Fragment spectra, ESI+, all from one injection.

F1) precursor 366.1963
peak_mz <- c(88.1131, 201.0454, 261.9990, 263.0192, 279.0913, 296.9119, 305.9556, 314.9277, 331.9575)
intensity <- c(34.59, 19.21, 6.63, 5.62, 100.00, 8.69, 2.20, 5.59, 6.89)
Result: Small ions: 88.1131 C5H14N+. Candidate ion formulas, none certain: C25H24N3+ 0.58. RT = 904 s

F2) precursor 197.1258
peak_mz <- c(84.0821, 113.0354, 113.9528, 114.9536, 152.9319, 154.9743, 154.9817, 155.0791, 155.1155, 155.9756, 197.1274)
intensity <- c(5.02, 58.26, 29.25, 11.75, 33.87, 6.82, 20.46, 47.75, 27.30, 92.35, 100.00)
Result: Precursor loses C2H2O to 155.1155, C3H6 to 155.0791. RT = 926 s

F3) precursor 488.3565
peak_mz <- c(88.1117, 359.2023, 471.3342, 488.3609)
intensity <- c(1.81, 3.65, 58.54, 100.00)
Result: Tentatively CC(C)(C)CC(C)(C)c1ccc(OCCOCCOCCOCCOCCOCCO)cc1 (C26H46O7, [M+NH4]+). A better scan would help confirm this. Confidence 0.60. RT = 930 s.
Structure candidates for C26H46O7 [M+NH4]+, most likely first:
- CC(C)(C)CC(C)(C)c1ccc(OCCOCCOCCOCCOCCOCCO)cc1: 0.60
- something else: 0.40

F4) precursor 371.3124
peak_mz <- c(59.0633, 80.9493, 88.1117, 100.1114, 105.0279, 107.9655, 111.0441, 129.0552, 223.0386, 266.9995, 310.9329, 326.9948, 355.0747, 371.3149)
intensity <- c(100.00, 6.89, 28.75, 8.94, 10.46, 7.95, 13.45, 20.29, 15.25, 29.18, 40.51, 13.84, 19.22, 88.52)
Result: Small ions: 129.0552 C6H9O3+, 100.1114 C6H14N+, 88.1117 C5H14N+. RT = 936 s

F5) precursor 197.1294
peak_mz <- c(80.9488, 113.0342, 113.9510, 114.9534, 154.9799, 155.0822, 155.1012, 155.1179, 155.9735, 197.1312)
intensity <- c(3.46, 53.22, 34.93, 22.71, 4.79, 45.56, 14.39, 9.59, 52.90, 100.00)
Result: Precursor loses C3H6 to 155.0822. Small ions: 113.0342 C4H5N2O2+. RT = 939 s

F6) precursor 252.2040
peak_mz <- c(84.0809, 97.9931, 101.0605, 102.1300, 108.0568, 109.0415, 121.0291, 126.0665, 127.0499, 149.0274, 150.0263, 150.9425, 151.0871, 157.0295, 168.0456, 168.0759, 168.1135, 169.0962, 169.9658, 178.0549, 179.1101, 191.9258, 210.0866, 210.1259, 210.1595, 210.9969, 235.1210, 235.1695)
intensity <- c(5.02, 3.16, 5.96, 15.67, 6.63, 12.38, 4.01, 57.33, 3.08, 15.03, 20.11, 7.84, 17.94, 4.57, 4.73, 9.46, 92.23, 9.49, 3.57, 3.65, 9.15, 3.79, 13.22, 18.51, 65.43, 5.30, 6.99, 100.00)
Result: Small ions: 84.0809 C5H10N+. RT = 954 s

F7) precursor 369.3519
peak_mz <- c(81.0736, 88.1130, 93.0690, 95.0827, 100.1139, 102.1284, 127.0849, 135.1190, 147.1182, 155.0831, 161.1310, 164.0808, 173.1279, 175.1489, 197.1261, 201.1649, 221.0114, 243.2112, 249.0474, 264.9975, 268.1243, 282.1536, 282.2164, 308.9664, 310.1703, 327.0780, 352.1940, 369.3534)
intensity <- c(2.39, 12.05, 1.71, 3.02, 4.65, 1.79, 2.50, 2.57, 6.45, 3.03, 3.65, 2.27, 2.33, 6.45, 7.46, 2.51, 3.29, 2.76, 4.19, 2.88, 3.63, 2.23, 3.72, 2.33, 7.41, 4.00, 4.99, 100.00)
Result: Ion formula probably C27H45+. A better scan would help confirm this. RT = 974 s

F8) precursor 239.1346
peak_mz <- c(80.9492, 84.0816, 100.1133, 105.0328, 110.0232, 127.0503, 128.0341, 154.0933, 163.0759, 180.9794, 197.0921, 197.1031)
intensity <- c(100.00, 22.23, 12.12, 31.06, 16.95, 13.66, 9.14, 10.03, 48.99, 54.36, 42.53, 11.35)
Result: Small ions: 84.0816 C5H10N+. RT = 1026 s

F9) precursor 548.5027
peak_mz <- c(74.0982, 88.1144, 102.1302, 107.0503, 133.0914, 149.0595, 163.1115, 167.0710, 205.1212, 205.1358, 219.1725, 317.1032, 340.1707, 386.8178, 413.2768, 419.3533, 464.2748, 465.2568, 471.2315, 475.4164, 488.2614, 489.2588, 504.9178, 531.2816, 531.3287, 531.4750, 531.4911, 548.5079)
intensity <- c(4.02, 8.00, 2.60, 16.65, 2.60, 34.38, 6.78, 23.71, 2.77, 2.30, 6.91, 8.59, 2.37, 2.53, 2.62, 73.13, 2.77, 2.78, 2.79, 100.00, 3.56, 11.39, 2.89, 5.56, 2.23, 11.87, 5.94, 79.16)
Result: Likely Irganox 1076, CCCCCCCCCCCCCCCCCCOC(=O)CCc1cc(C(C)(C)C)c(O)c(C(C)(C)C)c1 or a close isomer (C35H62O3, [M+NH4]+). Likely class: Fatty Acyls. Confidence 0.85. RT = 1052 s.
Structure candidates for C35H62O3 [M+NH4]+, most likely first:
- Irganox 1076, CCCCCCCCCCCCCCCCCCOC(=O)CCc1cc(C(C)(C)C)c(O)c(C(C)(C)C)c1: 0.44
- octadecyl 3-(2,3-ditert-butyl-4-hydroxyphenyl)propanoate, CCCCCCCCCCCCCCCCCCOC(=O)CCc1ccc(O)c(C(C)(C)C)c1C(C)(C)C: 0.03
- something else: 0.53

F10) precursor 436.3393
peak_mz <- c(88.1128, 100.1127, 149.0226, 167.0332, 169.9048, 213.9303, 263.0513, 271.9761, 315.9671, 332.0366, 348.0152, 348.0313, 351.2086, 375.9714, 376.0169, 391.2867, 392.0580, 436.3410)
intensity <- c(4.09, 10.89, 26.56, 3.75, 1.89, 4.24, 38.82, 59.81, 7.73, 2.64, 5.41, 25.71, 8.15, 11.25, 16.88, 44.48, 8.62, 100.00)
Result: Ion formula probably C26H46NO4+. A better scan would help confirm this. RT = 1058 s

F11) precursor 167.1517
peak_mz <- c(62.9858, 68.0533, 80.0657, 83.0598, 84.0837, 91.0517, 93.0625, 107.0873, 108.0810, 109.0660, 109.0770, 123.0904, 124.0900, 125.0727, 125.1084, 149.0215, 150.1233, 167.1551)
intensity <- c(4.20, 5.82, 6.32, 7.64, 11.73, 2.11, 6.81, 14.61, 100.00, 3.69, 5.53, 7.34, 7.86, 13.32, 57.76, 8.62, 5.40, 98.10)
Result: Small ions: 150.1233 C5H16N3O2+. RT = 1071 s

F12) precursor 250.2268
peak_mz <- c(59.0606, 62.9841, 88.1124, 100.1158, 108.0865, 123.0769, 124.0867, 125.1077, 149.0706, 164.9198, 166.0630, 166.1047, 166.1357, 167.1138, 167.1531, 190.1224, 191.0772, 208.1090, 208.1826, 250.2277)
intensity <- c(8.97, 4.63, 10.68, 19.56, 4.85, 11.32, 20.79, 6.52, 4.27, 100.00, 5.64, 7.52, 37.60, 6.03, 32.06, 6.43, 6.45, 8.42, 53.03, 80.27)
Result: Ion formula probably C15H28N3+. A better scan would help confirm this. RT = 1072 s

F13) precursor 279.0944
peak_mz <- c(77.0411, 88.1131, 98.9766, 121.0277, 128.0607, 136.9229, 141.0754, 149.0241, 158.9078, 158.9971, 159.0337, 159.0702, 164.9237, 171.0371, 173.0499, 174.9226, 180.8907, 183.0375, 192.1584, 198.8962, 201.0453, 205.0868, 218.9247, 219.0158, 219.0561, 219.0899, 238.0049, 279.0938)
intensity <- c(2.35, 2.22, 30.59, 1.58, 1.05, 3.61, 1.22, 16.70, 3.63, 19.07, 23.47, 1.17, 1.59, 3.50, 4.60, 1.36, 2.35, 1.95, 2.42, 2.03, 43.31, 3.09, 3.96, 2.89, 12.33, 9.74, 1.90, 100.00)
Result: Ion formula probably C18H16OP+. A better scan would help confirm this. RT = 1074 s

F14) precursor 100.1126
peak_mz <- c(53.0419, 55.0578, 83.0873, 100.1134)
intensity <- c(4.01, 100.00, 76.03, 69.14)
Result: Precursor loses NH3 to 83.0873. Ion formula C6H14N+; adduct and structure open. RT = 1076 s

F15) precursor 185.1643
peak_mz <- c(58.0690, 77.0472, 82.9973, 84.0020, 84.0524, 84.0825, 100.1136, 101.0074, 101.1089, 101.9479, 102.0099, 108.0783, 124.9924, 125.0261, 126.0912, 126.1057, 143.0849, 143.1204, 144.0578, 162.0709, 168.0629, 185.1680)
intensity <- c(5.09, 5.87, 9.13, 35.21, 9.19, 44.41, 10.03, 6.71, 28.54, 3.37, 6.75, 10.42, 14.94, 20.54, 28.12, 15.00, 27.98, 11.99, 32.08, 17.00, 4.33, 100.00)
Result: Precursor loses C3H9N to 126.0912. RT = 1079 s

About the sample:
Run type: pooled QC
Method: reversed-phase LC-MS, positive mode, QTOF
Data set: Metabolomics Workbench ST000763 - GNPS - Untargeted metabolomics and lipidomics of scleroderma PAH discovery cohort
